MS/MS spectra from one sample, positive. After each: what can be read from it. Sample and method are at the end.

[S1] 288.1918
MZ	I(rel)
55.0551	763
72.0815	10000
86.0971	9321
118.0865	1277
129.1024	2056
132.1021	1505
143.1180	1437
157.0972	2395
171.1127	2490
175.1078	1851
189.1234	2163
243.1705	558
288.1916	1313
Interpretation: By mass alone: 171.1127 C8H15N2O2+, 157.0972 C7H13N2O2+, 143.1180 C7H15N2O+, 132.1021 C6H14NO2+, 129.1024 C6H13N2O+, 118.0865 C5H12NO2+. No formula scored well. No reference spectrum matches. It comes off at 1.9 min.

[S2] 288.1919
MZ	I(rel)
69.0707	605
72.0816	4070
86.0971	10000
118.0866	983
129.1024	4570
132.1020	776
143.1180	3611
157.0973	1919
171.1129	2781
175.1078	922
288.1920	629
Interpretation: By mass alone: 171.1129 C8H15N2O2+, 157.0973 C7H13N2O2+, 143.1180 C7H15N2O+, 132.1020 C6H14NO2+, 129.1024 C6H13N2O+, 118.0866 C5H12NO2+. No formula scored well. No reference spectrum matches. It comes off at 1.8 min.

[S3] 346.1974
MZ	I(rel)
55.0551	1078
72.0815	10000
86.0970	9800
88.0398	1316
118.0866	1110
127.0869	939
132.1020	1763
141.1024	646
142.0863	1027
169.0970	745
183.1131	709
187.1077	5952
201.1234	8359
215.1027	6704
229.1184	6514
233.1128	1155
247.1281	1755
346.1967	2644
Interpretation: By mass alone: 169.0970 C8H13N2O2+, 142.0863 C7H12NO2+, 141.1024 C7H13N2O+, 132.1020 C6H14NO2+, 127.0869 C6H11N2O+, 118.0866 C5H12NO2+, 88.0398 C3H6NO2+, 86.0970 C5H12N+. Often a marker: 86.0970 (leucine or isoleucine immonium); isomers are possible. No formula scored well. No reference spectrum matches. It comes off at 1.9 min.

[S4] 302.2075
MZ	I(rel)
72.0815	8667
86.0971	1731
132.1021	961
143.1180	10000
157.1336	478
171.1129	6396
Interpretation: By mass alone: 171.1129 C8H15N2O2+, 143.1180 C7H15N2O+, 132.1021 C6H14NO2+. No formula scored well. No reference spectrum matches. It comes off at 1.8 min.

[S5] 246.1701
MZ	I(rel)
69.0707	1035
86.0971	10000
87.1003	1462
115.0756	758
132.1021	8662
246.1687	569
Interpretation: By mass alone: 132.1021 C6H14NO2+, 115.0756 C6H11O2+. No formula scored well. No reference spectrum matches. It comes off at 1.9 min.

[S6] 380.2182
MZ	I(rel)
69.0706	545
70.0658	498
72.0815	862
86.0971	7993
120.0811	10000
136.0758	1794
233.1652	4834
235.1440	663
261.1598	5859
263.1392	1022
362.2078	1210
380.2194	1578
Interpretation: By mass alone: 136.0758 C8H10NO+, 120.0811 C8H10N+. Often a marker: 136.0758 (tyrosine immonium), 120.0811 (phenylalanine immonium); isomers are possible. No formula scored well. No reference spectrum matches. It comes off at 1.9 min.

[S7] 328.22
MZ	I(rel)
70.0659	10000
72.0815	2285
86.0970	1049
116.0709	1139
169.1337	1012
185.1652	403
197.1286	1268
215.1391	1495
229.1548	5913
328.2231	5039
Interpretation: By mass alone: 116.0709 C5H10NO2+, 86.0970 C5H12N+. No formula scored well. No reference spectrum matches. It comes off at 1.9 min.

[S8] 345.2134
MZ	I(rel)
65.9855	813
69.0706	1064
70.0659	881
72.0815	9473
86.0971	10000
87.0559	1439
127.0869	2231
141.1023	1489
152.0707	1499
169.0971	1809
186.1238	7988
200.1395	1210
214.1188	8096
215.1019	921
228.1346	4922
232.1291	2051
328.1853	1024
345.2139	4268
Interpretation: By mass alone: 169.0971 C8H13N2O2+, 152.0707 C8H10NO2+, 141.1023 C7H13N2O+, 127.0869 C6H11N2O+, 87.0559 C3H7N2O+. No formula scored well. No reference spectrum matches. It comes off at 1.8 min.

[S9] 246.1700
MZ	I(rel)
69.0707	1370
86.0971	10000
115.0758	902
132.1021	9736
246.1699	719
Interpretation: By mass alone: 132.1021 C6H14NO2+, 115.0758 C6H11O2+. No formula scored well. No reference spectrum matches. It comes off at 1.9 min.

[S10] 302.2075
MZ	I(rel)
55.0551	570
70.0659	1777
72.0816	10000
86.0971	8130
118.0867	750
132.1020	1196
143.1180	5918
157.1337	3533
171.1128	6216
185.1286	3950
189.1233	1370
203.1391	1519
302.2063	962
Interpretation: By mass alone: 171.1128 C8H15N2O2+, 157.1337 C8H17N2O+, 143.1180 C7H15N2O+, 132.1020 C6H14NO2+, 118.0867 C5H12NO2+. No formula scored well. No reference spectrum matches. It comes off at 1.9 min.

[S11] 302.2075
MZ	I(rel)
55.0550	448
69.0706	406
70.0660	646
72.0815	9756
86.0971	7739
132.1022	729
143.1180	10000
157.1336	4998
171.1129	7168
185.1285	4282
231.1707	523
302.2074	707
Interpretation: By mass alone: 171.1129 C8H15N2O2+, 157.1336 C8H17N2O+, 143.1180 C7H15N2O+, 132.1022 C6H14NO2+. No formula scored well. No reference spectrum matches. It comes off at 1.8 min.

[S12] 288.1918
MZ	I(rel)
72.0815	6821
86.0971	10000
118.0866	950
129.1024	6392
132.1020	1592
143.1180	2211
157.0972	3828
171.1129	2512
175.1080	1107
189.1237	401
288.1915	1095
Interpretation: By mass alone: 171.1129 C8H15N2O2+, 157.0972 C7H13N2O2+, 143.1180 C7H15N2O+, 132.1020 C6H14NO2+, 129.1024 C6H13N2O+, 118.0866 C5H12NO2+. No formula scored well. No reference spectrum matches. It comes off at 1.8 min.

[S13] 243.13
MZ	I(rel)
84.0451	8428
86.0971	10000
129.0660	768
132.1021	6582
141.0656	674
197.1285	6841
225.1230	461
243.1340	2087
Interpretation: By mass alone: 132.1021 C6H14NO2+. No formula scored well. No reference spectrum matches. It comes off at 1.9 min.

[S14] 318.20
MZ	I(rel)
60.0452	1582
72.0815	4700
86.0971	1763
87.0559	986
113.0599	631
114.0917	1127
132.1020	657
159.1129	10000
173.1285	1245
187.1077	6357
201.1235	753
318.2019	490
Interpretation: By mass alone: 132.1020 C6H14NO2+, 114.0917 C6H12NO+, 113.0599 C6H9O2+, 87.0559 C3H7N2O+. No formula scored well. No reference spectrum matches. It comes off at 1.8 min.

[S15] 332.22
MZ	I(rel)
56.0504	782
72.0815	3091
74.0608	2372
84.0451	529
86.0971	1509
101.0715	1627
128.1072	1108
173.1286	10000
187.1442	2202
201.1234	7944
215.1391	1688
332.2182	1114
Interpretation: By mass alone: 173.1286 C8H17N2O2+, 128.1072 C7H14NO+, 101.0715 C4H9N2O+. No formula scored well. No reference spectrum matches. It comes off at 1.8 min.

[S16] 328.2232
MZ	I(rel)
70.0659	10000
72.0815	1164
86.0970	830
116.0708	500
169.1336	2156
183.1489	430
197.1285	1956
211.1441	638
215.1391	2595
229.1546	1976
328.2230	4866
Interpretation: By mass alone: 169.1336 C9H17N2O+, 86.0970 C5H12N+. No formula scored well. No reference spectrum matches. It comes off at 1.9 min.

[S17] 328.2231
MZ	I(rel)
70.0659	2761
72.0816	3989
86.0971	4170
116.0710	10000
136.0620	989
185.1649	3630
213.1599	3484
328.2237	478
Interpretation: By mass alone: 136.0620 C5H6N5+, 116.0710 C5H10NO2+. No formula scored well. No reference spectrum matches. It comes off at 1.8 min.

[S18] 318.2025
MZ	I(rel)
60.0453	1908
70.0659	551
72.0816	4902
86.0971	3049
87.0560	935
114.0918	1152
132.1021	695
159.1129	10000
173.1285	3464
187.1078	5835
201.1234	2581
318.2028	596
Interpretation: By mass alone: 173.1285 C8H17N2O2+, 159.1129 C7H15N2O2+, 132.1021 C6H14NO2+, 114.0918 C6H12NO+. No formula scored well. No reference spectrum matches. It comes off at 1.8 min.

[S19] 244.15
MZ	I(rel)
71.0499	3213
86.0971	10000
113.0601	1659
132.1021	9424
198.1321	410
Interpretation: No formula scored well. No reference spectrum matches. It comes off at 1.8 min.

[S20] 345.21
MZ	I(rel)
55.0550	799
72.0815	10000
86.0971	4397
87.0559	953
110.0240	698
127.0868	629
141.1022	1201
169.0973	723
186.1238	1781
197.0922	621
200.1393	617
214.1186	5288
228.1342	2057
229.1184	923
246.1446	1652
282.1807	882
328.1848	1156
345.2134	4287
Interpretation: By mass alone: 141.1022 C7H13N2O+, 127.0868 C6H11N2O+, 110.0240 C5H4NO2+, 87.0559 C3H7N2O+. No formula scored well. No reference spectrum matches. It comes off at 1.9 min.

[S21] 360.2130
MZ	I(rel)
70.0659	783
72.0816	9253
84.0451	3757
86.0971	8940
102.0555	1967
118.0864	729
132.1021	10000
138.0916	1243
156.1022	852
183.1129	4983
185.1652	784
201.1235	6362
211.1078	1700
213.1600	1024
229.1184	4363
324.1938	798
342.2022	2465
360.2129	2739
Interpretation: By mass alone: 156.1022 C8H14NO2+, 138.0916 C8H12NO+, 132.1021 C6H14NO2+, 118.0864 C5H12NO2+, 102.0555 C4H8NO2+. No formula scored well. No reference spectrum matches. It comes off at 1.8 min.

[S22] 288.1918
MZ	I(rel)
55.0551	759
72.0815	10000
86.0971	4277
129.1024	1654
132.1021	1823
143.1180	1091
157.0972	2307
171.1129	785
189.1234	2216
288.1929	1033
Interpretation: By mass alone: 171.1129 C8H15N2O2+, 157.0972 C7H13N2O2+, 143.1180 C7H15N2O+, 132.1021 C6H14NO2+, 129.1024 C6H13N2O+. No formula scored well. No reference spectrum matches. It comes off at 1.9 min.

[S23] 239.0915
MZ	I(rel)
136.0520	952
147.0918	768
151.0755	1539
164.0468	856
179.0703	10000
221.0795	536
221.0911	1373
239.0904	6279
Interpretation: By mass alone: 151.0755 C9H11O2+, 147.0918 C9H11N2+. No formula scored well. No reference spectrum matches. It comes off at 1.8 min.

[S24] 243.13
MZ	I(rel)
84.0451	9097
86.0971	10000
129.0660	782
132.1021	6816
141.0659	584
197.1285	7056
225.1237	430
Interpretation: By mass alone: 132.1021 C6H14NO2+. No formula scored well. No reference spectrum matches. It comes off at 1.8 min.

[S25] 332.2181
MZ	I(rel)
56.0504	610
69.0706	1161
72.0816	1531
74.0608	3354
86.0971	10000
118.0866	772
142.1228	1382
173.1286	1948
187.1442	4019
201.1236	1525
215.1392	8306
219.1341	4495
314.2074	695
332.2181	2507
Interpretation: By mass alone: 173.1286 C8H17N2O2+, 142.1228 C8H16NO+, 118.0866 C5H12NO2+. No formula scored well. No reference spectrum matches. It comes off at 1.9 min.

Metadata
Organism or sample type: Penicillium glabrum
Acquired on: Q Exactive Plus
Preparation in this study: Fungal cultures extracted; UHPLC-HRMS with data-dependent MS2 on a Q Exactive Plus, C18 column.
Method: UHPLC-HRMS ddMS2 C18 Q Exactive Plus
Project: environmental fungi dataset 01
